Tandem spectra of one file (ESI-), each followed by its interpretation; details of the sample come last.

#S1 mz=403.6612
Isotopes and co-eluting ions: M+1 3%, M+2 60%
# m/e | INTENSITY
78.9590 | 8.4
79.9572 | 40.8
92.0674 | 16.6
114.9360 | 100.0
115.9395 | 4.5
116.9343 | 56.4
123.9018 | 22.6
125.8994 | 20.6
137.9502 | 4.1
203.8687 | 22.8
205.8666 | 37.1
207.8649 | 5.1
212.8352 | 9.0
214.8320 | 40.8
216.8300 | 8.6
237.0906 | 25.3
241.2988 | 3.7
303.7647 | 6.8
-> Reads as inorganic or metal-containing ion. Confidence 0.80. Observed at 10.9 min. Energy setting: 77.

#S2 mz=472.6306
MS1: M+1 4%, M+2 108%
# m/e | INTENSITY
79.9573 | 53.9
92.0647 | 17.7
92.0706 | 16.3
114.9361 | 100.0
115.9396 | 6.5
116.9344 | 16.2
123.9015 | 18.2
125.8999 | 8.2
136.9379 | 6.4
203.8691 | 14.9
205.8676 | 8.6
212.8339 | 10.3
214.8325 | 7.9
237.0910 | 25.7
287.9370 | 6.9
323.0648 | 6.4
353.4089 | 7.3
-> Reads as inorganic or metal-containing ion. Confidence 0.80. Observed at 10.9 min. Energy setting: 77.

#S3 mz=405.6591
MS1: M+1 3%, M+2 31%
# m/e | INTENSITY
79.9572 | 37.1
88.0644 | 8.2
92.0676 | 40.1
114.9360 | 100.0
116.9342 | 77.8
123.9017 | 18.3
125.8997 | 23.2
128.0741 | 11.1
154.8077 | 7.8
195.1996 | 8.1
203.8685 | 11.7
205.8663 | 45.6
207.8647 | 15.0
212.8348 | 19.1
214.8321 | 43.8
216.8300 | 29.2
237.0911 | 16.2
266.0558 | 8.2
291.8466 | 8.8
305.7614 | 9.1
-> Reads as inorganic or metal-containing ion. Confidence 0.80. Observed at 10.9 min. Energy setting: 77.

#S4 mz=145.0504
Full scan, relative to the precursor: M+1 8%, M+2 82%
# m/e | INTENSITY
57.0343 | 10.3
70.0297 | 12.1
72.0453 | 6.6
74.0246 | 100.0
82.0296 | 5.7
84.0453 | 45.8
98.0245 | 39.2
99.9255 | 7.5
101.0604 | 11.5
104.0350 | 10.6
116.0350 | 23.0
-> Ion formula C6H9O4-; adduct and structure open. Much of the strong signal is not assigned to this ion. Observed at 10.9 min. Energy setting: 77.

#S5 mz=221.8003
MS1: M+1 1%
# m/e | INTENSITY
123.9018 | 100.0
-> Reads as inorganic or metal-containing ion. Confidence 0.80. Observed at 10.9 min. Energy setting: 77.

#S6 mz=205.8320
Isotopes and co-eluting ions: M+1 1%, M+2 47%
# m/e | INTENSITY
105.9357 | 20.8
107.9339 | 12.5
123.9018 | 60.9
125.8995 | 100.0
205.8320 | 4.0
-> Reads as inorganic or metal-containing ion. Confidence 0.80. Observed at 10.9 min. Energy setting: 77.

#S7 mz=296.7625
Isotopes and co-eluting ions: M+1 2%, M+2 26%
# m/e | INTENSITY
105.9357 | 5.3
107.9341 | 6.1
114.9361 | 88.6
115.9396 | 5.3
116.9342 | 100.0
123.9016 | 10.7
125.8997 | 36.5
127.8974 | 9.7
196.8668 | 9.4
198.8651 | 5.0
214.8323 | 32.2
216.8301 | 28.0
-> Reads as inorganic or metal-containing ion. Confidence 0.80. Observed at 10.9 min. Energy setting: 77.

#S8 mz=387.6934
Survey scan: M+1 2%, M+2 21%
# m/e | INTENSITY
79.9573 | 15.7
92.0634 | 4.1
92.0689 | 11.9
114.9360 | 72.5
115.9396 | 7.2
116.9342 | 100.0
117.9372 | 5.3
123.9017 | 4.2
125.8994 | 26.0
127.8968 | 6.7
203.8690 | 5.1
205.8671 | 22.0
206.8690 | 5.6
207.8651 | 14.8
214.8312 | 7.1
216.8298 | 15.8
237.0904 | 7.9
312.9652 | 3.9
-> Reads as inorganic or metal-containing ion. Confidence 0.80. Observed at 11.0 min. Energy setting: 77.

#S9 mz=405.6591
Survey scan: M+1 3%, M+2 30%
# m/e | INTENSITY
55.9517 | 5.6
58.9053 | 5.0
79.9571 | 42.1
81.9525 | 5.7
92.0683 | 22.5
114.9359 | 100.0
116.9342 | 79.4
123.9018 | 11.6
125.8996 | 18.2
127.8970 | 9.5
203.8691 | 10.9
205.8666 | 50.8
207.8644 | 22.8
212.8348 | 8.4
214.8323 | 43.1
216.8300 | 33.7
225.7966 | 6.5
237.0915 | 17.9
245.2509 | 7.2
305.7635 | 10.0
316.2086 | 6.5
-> Reads as inorganic or metal-containing ion. Confidence 0.80. Observed at 11.0 min. Energy setting: 77.

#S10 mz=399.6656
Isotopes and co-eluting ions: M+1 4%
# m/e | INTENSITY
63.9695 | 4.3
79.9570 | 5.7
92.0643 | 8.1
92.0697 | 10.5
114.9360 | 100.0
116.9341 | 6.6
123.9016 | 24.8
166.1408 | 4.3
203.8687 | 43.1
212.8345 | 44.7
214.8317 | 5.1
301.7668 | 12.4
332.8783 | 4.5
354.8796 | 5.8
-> Reads as inorganic or metal-containing ion. Confidence 0.80. Observed at 11.0 min. Energy setting: 77.

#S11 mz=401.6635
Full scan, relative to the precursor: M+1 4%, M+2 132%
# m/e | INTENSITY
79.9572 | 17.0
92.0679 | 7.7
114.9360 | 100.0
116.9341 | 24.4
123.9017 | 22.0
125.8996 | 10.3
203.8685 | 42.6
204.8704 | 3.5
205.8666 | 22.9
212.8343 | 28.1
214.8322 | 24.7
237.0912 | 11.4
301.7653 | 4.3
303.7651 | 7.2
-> Reads as inorganic or metal-containing ion. Confidence 0.80. Observed at 11.0 min. Energy setting: 77.

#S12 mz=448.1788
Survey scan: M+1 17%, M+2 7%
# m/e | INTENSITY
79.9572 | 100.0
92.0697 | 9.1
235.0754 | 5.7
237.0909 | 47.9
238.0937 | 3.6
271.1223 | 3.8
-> Candidate ion formulas, none certain: C23H30NO6S- (73% of fragment height). Observed at 11.0 min. Energy setting: 77.

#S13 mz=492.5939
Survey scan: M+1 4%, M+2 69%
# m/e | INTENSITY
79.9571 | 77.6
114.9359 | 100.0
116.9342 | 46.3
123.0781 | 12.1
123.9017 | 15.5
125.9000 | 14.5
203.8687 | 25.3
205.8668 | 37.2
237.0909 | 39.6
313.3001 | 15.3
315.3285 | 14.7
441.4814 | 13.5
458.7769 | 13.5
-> Reads as inorganic or metal-containing ion. Confidence 0.80. Observed at 11.0 min. Energy setting: 77.

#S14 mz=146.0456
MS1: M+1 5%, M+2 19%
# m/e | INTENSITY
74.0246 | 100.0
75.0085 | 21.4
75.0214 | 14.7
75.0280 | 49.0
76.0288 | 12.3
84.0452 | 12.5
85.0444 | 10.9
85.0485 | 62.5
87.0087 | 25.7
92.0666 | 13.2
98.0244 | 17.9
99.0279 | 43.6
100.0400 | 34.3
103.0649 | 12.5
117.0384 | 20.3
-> Ion formula C5H8NO4-; adduct and structure open. Much of the strong signal is not assigned to this ion. Observed at 11.0 min. Energy setting: 77.

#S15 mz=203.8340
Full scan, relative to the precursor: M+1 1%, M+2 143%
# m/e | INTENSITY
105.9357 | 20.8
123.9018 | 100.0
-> Reads as inorganic or metal-containing ion. Confidence 0.80. Observed at 11.0 min. Energy setting: 77.

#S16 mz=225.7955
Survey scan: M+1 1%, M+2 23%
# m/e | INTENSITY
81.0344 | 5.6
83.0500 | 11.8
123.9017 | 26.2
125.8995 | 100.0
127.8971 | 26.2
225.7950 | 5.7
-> Not annotated. Observed at 11.0 min. Energy setting: 77.

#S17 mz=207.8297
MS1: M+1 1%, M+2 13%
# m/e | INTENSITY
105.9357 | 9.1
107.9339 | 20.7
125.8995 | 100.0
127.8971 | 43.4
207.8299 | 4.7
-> Reads as inorganic or metal-containing ion. Confidence 0.80. Observed at 11.0 min. Energy setting: 77.

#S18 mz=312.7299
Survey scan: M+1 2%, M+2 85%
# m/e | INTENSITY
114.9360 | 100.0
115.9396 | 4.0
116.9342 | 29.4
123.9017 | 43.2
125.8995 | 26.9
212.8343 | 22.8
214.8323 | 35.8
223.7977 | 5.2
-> Reads as inorganic or metal-containing ion. Confidence 0.80. Observed at 11.0 min. Energy setting: 77.

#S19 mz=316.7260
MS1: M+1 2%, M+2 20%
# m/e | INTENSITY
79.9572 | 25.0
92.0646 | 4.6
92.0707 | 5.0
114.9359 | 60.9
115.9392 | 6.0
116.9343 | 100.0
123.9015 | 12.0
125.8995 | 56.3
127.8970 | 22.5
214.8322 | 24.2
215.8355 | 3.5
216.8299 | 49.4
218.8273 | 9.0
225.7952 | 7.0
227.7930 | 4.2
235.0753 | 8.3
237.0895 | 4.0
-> Reads as inorganic or metal-containing ion. Confidence 0.80. Observed at 11.0 min. Energy setting: 77.

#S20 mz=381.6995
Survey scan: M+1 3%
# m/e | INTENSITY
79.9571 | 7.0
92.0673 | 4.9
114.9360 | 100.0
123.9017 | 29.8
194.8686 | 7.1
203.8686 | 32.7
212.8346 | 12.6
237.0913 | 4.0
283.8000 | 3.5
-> Reads as inorganic or metal-containing ion. Confidence 0.80. Observed at 11.0 min. Energy setting: 77.

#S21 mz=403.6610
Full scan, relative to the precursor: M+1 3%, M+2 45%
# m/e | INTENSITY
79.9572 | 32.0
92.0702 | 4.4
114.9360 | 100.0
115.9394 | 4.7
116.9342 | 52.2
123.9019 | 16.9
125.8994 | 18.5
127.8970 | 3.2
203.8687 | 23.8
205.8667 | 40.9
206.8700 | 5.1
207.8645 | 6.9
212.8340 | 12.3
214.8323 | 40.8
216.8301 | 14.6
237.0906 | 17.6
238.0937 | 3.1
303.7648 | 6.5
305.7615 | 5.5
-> Reads as inorganic or metal-containing ion. Confidence 0.80. Observed at 11.0 min. Energy setting: 77.

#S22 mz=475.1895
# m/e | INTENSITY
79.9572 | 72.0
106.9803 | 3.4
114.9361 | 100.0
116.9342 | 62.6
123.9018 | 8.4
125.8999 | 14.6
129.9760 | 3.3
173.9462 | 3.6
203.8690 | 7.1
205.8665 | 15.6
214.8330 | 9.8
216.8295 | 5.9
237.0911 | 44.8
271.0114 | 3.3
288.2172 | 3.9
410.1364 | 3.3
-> Ion formula C16H35N4O8S2-; adduct and structure open. This ion alone may not settle the call. Much of the strong signal is not assigned to this ion. The spectrum may be mixed. Observed at 11.0 min. Energy setting: 77.

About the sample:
Instrument: Thermo Q Exactive Orbitrap
Method: MS/MS negative mode
Run type: pooled QC
Sample metadata: chromatography: HILIC; SeQuant ZIC-pHILIC (150 x 4.2 mm, 5 um); material: Cultured cells
Title: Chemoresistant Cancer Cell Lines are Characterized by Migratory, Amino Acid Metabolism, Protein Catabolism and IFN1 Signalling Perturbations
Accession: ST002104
